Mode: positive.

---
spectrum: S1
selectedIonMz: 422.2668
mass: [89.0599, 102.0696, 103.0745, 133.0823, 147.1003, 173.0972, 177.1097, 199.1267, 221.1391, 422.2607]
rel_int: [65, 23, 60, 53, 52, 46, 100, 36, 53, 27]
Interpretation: By mass alone: 147.1003 C7H15O3+, 103.0745 C5H11O2+. It comes off at 4.9 min.

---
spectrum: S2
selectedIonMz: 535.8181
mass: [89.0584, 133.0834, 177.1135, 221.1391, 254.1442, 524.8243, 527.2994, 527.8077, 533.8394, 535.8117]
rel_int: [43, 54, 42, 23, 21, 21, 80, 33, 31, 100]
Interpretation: By mass alone: 89.0584 C4H9O2+. Possible markers: 89.0584 (polyethylene glycol unit). It comes off at 4.9 min.

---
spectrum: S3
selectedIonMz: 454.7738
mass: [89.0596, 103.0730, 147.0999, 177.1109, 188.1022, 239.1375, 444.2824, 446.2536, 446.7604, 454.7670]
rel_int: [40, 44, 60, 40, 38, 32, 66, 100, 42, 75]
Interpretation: By mass alone: 89.0596 C4H9O2+. Possible markers: 89.0596 (polyethylene glycol unit). It comes off at 5.0 min.

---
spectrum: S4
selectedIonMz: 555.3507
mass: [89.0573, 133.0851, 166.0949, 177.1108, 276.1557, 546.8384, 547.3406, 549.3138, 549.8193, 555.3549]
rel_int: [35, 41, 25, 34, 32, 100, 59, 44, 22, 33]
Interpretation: By mass alone: 133.0851 C6H13O3+. Possible markers: 133.0851 (polyethylene glycol unit). It comes off at 5.0 min.

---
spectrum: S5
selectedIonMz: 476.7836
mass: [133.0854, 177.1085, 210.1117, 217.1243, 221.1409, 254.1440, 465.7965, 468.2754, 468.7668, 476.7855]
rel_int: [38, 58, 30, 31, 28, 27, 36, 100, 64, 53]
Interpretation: By mass alone: 133.0854 C6H13O3+. Possible markers: 133.0854 (polyethylene glycol unit). It comes off at 5.0 min.

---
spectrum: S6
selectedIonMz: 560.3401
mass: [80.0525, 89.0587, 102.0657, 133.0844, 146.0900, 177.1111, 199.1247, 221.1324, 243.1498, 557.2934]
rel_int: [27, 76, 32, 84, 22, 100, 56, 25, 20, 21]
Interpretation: By mass alone: 102.0657 C3H8N3O+, 89.0587 C4H9O2+. Possible markers: 89.0587 (polyethylene glycol unit). It comes off at 5.0 min.

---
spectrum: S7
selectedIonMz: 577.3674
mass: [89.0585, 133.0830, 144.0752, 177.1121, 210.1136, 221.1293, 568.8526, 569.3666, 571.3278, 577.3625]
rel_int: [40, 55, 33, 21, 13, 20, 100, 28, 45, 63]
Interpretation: By mass alone: 144.0752 C5H10N3O2+, 89.0585 C4H9O2+. Possible markers: 89.0585 (polyethylene glycol unit). It comes off at 5.0 min.

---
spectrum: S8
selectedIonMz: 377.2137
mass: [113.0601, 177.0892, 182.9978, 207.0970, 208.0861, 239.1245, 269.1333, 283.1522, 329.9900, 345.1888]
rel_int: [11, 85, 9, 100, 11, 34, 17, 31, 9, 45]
ion: [null, null, null, null, null, "C11H17N3O3+•", null, null, null, null]
Interpretation: [M+H]+ of C14H28N6O6, probably COCN(CO)c1nc(N(COC)COC)nc(N(COC)COC)n1. Class: Organonitrogen compounds. A better scan would help confirm this. Confidence 0.88. It comes off at 5.1 min.
Ranked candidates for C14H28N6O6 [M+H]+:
- COCN(CO)c1nc(N(COC)COC)nc(N(COC)COC)n1 88%
- something else 12%

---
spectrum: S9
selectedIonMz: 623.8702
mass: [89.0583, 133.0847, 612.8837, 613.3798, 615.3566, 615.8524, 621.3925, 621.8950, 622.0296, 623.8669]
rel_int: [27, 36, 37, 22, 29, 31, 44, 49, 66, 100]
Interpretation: By mass alone: 133.0847 C6H13O3+. Possible markers: 133.0847 (polyethylene glycol unit). It comes off at 5.1 min.

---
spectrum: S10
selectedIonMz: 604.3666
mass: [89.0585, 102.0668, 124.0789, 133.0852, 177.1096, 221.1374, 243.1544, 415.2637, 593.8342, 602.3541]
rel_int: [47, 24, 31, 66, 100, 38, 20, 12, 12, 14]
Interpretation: By mass alone: 133.0852 C6H13O3+, 89.0585 C4H9O2+. Possible markers: 133.0852 (polyethylene glycol unit), 89.0585 (polyethylene glycol unit). It comes off at 5.1 min.

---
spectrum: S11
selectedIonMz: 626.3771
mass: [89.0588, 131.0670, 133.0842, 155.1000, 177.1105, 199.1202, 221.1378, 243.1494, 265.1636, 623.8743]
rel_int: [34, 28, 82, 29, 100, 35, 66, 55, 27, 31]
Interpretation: By mass alone: 89.0588 C4H9O2+. Possible markers: 89.0588 (polyethylene glycol unit). It comes off at 5.2 min.

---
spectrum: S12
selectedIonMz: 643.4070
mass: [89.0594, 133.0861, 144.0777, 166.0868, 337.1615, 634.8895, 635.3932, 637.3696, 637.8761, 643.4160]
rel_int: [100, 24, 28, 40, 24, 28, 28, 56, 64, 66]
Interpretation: By mass alone: 89.0594 C4H9O2+. Possible markers: 89.0594 (polyethylene glycol unit). It comes off at 5.2 min.

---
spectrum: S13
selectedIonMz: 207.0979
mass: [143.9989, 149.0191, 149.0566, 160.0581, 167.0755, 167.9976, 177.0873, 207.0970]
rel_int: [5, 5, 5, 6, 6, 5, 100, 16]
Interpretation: Precursor loses CH2O to 177.0873. It comes off at 5.3 min.

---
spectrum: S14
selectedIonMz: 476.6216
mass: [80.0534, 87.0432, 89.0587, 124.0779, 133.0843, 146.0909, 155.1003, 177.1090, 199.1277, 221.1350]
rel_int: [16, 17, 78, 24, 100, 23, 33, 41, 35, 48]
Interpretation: By mass alone: 146.0909 C5H12N3O2+, 89.0587 C4H9O2+, 87.0432 C4H7O2+. Possible markers: 89.0587 (polyethylene glycol unit). It comes off at 5.4 min.

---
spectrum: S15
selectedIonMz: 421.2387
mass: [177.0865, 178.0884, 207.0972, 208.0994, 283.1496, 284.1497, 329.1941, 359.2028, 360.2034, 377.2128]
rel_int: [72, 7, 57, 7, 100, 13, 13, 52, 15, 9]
ion: [null, null, "C8H11N6O+", null, "C13H21N3O4+•", null, null, null, null, null]
Interpretation: [M+H]+ of C16H32N6O7, probably COCOCN(COC)c1nc(N(COC)COC)nc(N(COC)COC)n1. Class: Organonitrogen compounds. Confidence 0.74. It comes off at 5.4 min.
Ranked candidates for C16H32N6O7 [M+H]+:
- COCOCN(COC)c1nc(N(COC)COC)nc(N(COC)COC)n1 74%
- something else 26%

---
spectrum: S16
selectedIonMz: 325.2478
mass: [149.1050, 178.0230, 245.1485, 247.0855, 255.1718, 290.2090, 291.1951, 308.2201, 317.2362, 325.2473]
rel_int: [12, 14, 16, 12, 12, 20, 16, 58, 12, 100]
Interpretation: Ion formula C18H33N2O3+; adduct and structure open. It comes off at 5.5 min.

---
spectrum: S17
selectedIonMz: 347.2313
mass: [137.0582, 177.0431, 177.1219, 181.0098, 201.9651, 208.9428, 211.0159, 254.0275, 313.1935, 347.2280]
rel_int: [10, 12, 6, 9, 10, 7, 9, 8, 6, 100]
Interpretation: Ion formula C18H32N2NaO3+; adduct and structure open. Another ion of the same compound would help confirm this. It comes off at 5.5 min.

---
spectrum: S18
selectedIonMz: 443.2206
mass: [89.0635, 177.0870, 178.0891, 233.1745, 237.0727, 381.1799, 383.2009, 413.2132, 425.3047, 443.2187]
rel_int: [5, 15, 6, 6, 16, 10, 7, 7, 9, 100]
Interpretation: Ion formula probably C16H32N6NaO7+. Another ion of the same compound would help confirm this. It comes off at 5.5 min.

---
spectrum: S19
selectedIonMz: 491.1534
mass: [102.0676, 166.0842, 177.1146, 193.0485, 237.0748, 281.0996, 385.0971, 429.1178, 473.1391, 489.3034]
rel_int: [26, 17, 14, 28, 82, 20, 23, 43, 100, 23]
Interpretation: Precursor loses H2O to 473.1391. It comes off at 5.6 min.

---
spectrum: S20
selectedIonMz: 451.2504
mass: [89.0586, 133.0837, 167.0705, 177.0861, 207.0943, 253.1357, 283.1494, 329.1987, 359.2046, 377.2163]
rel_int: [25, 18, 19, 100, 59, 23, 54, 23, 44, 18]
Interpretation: By mass alone: 89.0586 C4H9O2+. Possible markers: 89.0586 (polyethylene glycol unit). It comes off at 5.6 min.

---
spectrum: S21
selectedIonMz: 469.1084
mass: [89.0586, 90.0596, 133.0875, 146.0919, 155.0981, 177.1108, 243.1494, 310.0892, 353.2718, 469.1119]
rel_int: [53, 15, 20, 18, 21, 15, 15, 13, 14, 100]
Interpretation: By mass alone: 89.0586 C4H9O2+. Possible markers: 89.0586 (polyethylene glycol unit). It comes off at 5.7 min.

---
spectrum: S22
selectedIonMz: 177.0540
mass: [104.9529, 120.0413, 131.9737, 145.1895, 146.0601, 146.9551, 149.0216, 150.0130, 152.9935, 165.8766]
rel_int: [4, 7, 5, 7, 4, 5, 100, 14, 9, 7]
ion: [null, null, null, null, null, null, "C8H5O3+ (loss of C2H4)", null, null, null]
Interpretation: [M+H-H2O]+ of C10H10O4; best candidate, uncertain: Monoethyl phthalate, CCOC(=O)c1ccccc1C(=O)O. A better scan would help confirm this. Confidence 0.70. It comes off at 6.0 min.
Ranked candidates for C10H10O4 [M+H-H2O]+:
- Monoethyl phthalate, CCOC(=O)c1ccccc1C(=O)O 70%
- something else 30%

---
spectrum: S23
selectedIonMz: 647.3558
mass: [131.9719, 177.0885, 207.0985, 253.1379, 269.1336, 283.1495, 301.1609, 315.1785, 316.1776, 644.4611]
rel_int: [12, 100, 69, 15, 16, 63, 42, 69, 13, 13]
ion: [null, "C9H11N3O+•", "C10H13N3O2+•", null, null, "C11H19N6O3+", null, null, null, null]
Interpretation: [M+H]+ of C24H46N12O9; best candidate, uncertain: COCN(COC)c1nc(NCOCNc2nc(N(COC)COC)nc(N(COC)COC)n2)nc(N(COC)COC)n1. Confidence 0.53. It comes off at 6.1 min.
Ranked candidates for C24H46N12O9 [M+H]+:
- COCN(COC)c1nc(NCOCNc2nc(N(COC)COC)nc(N(COC)COC)n2)nc(N(COC)COC)n1 53%
- something else 47%

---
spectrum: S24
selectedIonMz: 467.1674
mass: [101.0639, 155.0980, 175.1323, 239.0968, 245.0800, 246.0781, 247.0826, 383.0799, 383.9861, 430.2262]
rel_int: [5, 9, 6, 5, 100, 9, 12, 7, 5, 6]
ion: [null, null, "C9H19O3+", null, "C14H13O4+", null, null, null, null, null]
Interpretation: Ion formula probably C24H28NaO8+. Confidence 0.87. It comes off at 6.2 min.

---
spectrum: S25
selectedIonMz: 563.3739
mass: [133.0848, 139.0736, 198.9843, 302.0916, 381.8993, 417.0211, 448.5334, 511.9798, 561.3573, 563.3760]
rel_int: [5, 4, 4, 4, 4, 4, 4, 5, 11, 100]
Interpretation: Ion formula probably C27H56NaO10+. Another ion of the same compound would help confirm this. It comes off at 6.4 min.

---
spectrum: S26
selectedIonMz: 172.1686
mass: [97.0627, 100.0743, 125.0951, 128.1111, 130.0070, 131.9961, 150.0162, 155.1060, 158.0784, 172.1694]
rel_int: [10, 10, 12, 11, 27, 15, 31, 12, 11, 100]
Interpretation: No confident match or formula. It comes off at 6.5 min.

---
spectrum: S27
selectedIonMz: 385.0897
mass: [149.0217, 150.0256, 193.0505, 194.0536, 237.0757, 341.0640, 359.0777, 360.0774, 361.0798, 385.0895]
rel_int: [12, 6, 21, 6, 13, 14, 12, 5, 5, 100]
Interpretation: Ion formula probably C20H17O8+. A better scan would help confirm this. It comes off at 6.6 min.

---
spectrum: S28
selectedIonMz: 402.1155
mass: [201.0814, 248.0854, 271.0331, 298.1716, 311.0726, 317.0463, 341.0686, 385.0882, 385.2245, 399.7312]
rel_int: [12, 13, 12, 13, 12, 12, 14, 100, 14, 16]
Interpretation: Precursor loses NH3 to 385.0882. It comes off at 6.6 min.

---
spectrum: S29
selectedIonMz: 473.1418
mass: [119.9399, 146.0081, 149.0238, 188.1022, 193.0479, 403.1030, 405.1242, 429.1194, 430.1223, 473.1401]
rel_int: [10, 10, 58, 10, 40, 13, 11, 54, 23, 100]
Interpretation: Ion formula probably C24H25O10+. A better scan would help confirm this. It comes off at 6.7 min.

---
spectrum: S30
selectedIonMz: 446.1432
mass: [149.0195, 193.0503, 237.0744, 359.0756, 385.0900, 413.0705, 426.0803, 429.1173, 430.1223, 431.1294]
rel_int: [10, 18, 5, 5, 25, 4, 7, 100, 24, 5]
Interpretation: Ion formula C22H24NO9+; adduct and structure open. It comes off at 6.7 min.

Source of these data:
Acquired on: maXis
This injection: method: maXis; run type: blank
Data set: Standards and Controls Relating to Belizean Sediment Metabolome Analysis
